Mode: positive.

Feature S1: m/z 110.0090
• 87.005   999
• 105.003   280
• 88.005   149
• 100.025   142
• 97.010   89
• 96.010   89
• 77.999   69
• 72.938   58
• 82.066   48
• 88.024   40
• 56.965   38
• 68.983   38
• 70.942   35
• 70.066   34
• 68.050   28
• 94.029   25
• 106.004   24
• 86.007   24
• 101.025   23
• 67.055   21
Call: Likely magnesium adduct ion: MgC3H4NO2+. (p = 0.94). Elutes at 1.0 min.

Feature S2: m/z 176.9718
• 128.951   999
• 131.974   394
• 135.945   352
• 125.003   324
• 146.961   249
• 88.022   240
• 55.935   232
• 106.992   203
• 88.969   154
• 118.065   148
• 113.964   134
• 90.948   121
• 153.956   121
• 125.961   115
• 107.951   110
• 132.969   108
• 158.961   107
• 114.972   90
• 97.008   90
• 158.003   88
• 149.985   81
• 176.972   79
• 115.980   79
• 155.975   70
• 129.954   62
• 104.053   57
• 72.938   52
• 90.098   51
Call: Reads as inorganic or metal-containing ion. (p = 0.80). Elutes at 0.9 min.

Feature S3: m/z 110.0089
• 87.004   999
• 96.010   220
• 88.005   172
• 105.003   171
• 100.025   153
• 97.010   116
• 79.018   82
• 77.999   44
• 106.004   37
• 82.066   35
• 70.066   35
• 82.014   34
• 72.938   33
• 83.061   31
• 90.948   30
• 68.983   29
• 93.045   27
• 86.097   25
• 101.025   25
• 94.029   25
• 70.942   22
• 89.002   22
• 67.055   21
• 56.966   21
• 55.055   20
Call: Likely magnesium adduct ion: MgC3H4NO2+. (p = 0.94). Elutes at 0.6 min.

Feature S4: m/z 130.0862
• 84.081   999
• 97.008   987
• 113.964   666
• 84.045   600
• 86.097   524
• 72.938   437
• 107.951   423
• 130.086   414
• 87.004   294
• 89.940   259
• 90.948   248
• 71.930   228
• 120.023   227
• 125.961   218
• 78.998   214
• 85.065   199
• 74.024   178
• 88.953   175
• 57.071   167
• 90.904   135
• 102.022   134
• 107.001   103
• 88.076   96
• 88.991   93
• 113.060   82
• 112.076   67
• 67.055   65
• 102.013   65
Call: C6H12NO2+; most likely C6H11NO2 as [M+H]+. No structure assigned. Some main peaks are unassigned, so the spectrum may be mixed. Elutes at 0.7 min.

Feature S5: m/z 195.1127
• 195.113   999 precursor
• 121.028   694 C7H5O2+ loss of C3H10N2
• 70.066   369 C4H8N+
• 120.045   323 C7H6NO+ loss of C3H9NO
• 172.977   223
• 149.961   212
• 126.972   197
• 80.948   179
• 131.951   172
• 125.964   161
• 98.060   130 C5H8NO+ loss of C5H7NO
• 135.044   115 C8H7O2+ loss of C2H8N2
• 85.946   101
• 90.977   100
• 83.930   97
• 150.091   93 C9H12NO+ loss of CH3NO
• 155.974   78
• 113.964   77
• 58.066   75 C3H8N+
• 144.982   74
• 167.972   69
• 176.972   57
• 119.951   55
• 137.059   54 C8H9O2+ loss of C2H6N2
• 128.951   48
• 190.988   41
• 150.081   38
• 51.941   32
Call: Best ion formula, uncertain: C10H15N2O2+. (p = 0.82). Elutes at 0.8 min.
Chance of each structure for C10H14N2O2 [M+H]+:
- O=C1C2CCCN2C(=O)C2CCCN12 (40%)
- not listed (60%)

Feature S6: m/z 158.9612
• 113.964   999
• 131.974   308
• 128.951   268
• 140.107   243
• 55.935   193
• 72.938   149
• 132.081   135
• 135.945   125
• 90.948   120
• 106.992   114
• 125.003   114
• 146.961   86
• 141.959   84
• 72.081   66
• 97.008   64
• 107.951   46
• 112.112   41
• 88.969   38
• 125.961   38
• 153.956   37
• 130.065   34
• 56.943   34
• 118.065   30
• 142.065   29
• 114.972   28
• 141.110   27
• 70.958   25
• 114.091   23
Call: Reads as inorganic or metal-containing ion. (p = 0.80). Elutes at 1.0 min.

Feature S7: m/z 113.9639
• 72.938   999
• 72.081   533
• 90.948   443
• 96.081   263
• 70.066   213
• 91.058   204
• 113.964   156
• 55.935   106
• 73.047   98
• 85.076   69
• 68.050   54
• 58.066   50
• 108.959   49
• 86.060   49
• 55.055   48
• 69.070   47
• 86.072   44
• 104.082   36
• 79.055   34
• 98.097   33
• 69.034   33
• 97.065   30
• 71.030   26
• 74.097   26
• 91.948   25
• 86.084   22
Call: Likely iron adduct ion: FeC2H4NO+. A better scan would help confirm this. (p = 0.95). Elutes at 0.6 min.

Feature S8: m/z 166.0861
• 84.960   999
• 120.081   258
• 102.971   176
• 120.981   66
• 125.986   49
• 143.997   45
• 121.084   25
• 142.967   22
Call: Composition C9H12NO2+; not identified further. Some main peaks are unassigned, so the spectrum may be mixed. Elutes at 0.7 min.

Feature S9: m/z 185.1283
• 126.091   999 C7H12NO+ loss of C2H5NO
• 125.107   260 C7H13N2+ loss of C2H4O2
• 185.128   199 precursor
• 143.118   127 C7H15N2O+ loss of C2H2O
• 127.095   97
• 117.980   76
• 100.076   68 C5H10NO+ loss of C4H7NO
• 84.960   59
• 98.060   58 C5H8NO+ loss of C4H9NO
• 114.956   42
• 116.972   39
• 163.940   37
• 100.967   31
• 115.964   28
• 119.975   25
• 128.951   25
• 115.954   22
• 132.957   21
Call: [M+H]+ of C9H16N2O2; best candidate, uncertain: N-[3-(2-oxopyrrolidin-1-yl)propyl]acetamide, CC(=O)NCCCN1CCCC1=O. (p = 0.51). Elutes at 0.7 min.
Chance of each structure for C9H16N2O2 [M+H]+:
- N-[3-(2-oxopyrrolidin-1-yl)propyl]acetamide, CC(=O)NCCCN1CCCC1=O (51%)
- not listed (49%)

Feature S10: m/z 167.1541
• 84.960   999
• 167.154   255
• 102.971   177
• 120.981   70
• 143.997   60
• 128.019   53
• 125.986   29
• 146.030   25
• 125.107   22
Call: Best ion formula, uncertain: C10H19N2+. This spectrum alone may not be enough to confirm it. Some main peaks are unassigned, so the spectrum may be mixed. Elutes at 0.9 min.

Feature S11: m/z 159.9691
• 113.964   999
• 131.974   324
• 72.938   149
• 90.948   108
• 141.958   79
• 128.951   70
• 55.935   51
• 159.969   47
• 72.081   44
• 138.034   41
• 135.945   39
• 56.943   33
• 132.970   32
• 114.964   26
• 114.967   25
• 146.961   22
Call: Reads as inorganic or metal-containing ion. (p = 0.80). Elutes at 0.7 min.

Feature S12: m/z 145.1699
• 100.112   999 C6H14N+ loss of C2H7N
• 130.050   175
• 84.960   171
• 121.966   127
• 84.045   125
• 122.019   117
• 128.019   98
• 100.076   90
• 101.116   86
• 118.968   79
• 85.029   75
• 123.965   75
• 59.941   70
• 99.045   64
• 58.066   64 C3H8N+ loss of C5H13N
• 128.071   63
• 84.081   55
• 72.081   47 C4H10N+ loss of C4H11N
• 103.956   46
• 100.967   45
• 60.081   43 C3H10N+ loss of C5H11N
• 69.034   39
• 127.039   39
• 132.957   38
• 118.065   37
• 117.970   34
• 111.044   33
• 119.975   33
Call: C8H21N2+; most likely C8H20N2 as [M+H]+. No structure assigned. Class: Organonitrogen compounds. (p = 0.87). Elutes at 0.7 min.

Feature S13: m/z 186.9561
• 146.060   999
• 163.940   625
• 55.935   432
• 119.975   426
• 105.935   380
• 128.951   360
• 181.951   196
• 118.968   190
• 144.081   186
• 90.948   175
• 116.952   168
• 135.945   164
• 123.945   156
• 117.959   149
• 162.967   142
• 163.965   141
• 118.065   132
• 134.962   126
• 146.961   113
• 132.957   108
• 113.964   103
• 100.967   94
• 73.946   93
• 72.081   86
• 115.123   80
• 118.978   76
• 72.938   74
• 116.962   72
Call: Reads as inorganic or metal-containing ion. (p = 0.80). Elutes at 0.9 min.

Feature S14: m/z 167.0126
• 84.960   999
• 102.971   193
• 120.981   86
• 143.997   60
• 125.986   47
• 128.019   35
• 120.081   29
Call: Reads as inorganic or metal-containing ion. (p = 0.80). Elutes at 1.0 min.

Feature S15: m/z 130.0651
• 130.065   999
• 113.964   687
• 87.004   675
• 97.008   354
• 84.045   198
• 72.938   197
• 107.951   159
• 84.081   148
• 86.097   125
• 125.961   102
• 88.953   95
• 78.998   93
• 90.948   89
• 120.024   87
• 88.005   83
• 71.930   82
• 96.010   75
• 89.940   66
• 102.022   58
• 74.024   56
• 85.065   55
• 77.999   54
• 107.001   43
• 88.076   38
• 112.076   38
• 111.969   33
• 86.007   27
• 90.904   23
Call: Best ion formula, uncertain: C9H8N+. Possibly formed in the source. Some main peaks are unassigned, so the spectrum may be mixed. Elutes at 1.0 min.

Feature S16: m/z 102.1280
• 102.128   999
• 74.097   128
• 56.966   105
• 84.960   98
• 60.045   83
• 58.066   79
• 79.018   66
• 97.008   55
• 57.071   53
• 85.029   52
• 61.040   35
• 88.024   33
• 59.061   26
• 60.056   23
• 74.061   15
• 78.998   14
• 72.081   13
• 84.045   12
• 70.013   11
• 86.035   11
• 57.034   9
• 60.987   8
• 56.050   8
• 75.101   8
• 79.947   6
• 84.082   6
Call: [M+H]+ of C6H15N; best candidate, uncertain: Triethylamine, CCN(CC)CC. Elutes at 1.0 min.

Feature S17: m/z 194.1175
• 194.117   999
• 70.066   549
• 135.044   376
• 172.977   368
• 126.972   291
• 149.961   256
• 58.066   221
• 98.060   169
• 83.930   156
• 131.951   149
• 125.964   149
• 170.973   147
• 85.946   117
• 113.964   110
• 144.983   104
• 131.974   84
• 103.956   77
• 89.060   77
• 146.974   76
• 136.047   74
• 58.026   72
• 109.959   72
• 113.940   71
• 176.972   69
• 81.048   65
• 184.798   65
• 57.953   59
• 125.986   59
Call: Composition C11H16NO2+; not identified further. A better scan would help confirm this. Elutes at 0.9 min.

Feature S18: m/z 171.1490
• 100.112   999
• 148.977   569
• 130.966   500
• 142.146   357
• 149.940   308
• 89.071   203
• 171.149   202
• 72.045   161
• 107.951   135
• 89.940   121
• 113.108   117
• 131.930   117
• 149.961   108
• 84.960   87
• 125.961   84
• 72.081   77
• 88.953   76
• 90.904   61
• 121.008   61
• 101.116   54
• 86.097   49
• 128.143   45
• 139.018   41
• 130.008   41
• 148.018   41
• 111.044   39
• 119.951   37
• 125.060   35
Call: C9H19N2O+; most likely C9H18N2O as [M+H]+. No structure assigned. Elutes at 1.0 min.

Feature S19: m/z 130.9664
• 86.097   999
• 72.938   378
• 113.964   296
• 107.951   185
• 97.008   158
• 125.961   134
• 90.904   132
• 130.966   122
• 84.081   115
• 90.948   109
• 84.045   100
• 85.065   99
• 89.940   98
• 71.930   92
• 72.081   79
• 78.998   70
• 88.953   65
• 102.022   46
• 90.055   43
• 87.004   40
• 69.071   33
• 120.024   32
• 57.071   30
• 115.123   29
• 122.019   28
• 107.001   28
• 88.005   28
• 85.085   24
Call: Likely iron adduct ion: FeC2H5NO2+. (p = 0.97). Elutes at 0.7 min.

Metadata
Organism: Homo sapiens
MS platform: Q Exactive
Material: blood plasma
Dataset: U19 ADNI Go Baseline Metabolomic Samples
